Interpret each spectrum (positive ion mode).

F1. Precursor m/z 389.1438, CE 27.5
227.1643 22 C13H23O3+
227.1257 17
227.0911 100 C11H15O5+
209.1528 26 C13H21O2+
209.0807 20 C11H13O4+
181.0498 67 C9H9O4+
155.0697 45 C8H11O3+
151.0389 17 C8H7O3+
143.0815 21
140.0469 33 C7H8O3+•
133.1015 25 C10H13+
124.0759 36
123.0440 27 C7H7O2+
121.0284 25 C7H5O2+
109.0652 21 C7H9O+
107.0860 19 C8H11+
105.0698 19 C8H9+
97.0285 29 C5H5O2+
95.0497 31 C6H7O+
85.0288 56 C4H5O2+
81.0706 21 C6H9+
81.0341 32 C5H5O+
What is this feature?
[M+H]+ of C17H24O10; a weak lead is COc1cc(C(=O)CCOC2OC(CO)C(O)C(O)C2O)cc(OC)c1O or something close to it.
Possible structures for C17H24O10 [M+H]+ (probability): COc1cc(C(=O)CCOC2OC(CO)C(O)C(O)C2O)cc(OC)c1O: 43%; none of these: 57%

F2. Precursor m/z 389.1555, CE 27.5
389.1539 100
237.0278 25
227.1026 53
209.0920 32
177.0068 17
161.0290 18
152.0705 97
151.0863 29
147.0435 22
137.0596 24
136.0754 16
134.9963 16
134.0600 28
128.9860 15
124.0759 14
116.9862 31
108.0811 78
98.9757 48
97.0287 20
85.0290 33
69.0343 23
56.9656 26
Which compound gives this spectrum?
Precursor loses C6H10O5 to 227.1026, C6H12O6 to 209.0920. Small ions: 152.0705 C8H10NO2+, 151.0863 C8H11N2O+, 136.0754 C8H10NO+, 124.0759 C7H10NO+, 108.0811 C7H10N+, 97.0287 C5H5O2+, 85.0290 C4H5O2+.

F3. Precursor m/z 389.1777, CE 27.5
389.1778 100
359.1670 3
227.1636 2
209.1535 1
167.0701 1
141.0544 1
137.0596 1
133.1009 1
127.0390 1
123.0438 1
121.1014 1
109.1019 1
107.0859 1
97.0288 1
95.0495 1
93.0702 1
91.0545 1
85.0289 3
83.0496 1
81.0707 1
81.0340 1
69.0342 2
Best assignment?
Tentative formulas, best first: C22H29O4S+ (82% of fragment height); C16H30NaO9+ (82% of fragment height). Precursor loses CH2O to 359.1670. Small ions: 141.0544 C7H9O3+, 133.1009 C10H13+, 127.0390 C6H7O3+, 123.0438 C7H7O2+, 121.1014 C9H13+, 107.0859 C8H11+, 97.0288 C5H5O2+, 95.0495 C6H7O+, 93.0702 C7H9+, 91.0545 C7H7+, 85.0289 C4H5O2+, 83.0496 C5H7O+, 81.0340 C5H5O+.

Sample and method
Source given for the study: Cinnamomum camphora
Acquired on: Q Exactive
Project: Reference metabolome of Cinnamomum camphora, several tissues, redundant spectra removed
